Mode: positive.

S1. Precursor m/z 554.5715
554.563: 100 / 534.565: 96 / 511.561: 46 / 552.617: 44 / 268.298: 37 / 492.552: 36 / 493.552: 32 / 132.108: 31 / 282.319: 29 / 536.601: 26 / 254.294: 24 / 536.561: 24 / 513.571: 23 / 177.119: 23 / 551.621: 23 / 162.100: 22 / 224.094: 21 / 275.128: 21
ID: Mass differences fit H2O to 536.561, HF to 534.565. tR 12.0 min.

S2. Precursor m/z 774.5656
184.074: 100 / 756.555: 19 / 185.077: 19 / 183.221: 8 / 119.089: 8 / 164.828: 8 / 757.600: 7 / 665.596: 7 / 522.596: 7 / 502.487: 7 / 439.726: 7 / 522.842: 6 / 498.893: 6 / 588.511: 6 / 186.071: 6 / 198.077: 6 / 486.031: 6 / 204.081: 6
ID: Mass differences fit H2O to 756.555. Tentatively the lipid PC 34:2;O (C42H80NO9P, [M+H]+). tR 13.3 min.

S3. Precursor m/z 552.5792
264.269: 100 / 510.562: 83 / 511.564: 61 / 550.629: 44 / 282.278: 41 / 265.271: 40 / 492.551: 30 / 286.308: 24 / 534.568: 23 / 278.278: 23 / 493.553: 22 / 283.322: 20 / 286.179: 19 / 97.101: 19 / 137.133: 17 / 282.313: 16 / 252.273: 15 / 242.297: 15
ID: Mass differences fit H2O to 534.568. Small ions: 137.133 C10H17+, 97.101 C7H13+. tR 11.5 min.

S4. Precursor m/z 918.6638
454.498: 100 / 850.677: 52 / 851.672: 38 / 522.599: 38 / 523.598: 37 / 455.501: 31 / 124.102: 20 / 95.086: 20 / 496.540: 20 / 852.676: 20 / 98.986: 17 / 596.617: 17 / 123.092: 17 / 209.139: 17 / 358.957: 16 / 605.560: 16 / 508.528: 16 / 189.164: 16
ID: Small ions: 123.092 C7H11N2+, 95.086 C7H11+. tR 12.7 min.

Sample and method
Study organism: Pseudomonas aeruginosa group
MS platform: maXis
Setting: pH 85
Material: sputum culture in artificial CF medium
Health: cystic fibrosis
Study: WinCF pH Experiments
MassIVE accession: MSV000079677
